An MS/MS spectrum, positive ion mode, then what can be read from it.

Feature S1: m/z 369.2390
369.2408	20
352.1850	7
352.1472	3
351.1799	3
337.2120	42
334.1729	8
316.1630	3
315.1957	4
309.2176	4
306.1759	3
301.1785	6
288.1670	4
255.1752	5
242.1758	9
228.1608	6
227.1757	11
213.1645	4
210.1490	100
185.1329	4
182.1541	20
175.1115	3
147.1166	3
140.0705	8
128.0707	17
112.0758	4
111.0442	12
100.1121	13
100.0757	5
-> Ion formula probably C19H33N2O5+. RT = 425 s.
Fragment ions: m/z 100.0757 C5H10NO+; m/z 100.1121 C6H14N+; m/z 111.0442 C6H7O2+; m/z 128.0707 C6H10NO2+; m/z 140.0705 C7H10NO2+; m/z 182.1541 C11H20NO+ (C8H13NO4 lost); m/z 210.1490 C12H20NO2+ (C7H13NO3 lost); m/z 213.1645 C16H21+ (C3H12N2O5 lost); m/z 227.1757 C12H23N2O2+ (C7H10O3 lost); m/z 242.1758 C13H24NO3+ (C6H9NO2 lost); m/z 255.1752 C18H23O+ (CH10N2O4 lost); m/z 309.2176 C17H29N2O3+ (C2H4O2 lost); m/z 337.2120 C18H29N2O4+ (CH4O lost); m/z 369.2408 C19H33N2O5+ (precursor)

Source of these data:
Source given for the study: environmental samples
Instrument: Q Exactive
Preparation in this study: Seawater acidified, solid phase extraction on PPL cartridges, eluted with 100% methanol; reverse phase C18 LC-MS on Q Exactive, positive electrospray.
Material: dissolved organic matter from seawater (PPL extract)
Extract: solid phase extraction (PPL), methanol
Method: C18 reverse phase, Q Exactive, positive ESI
Data set: Lab ETNP 2017 and 2018
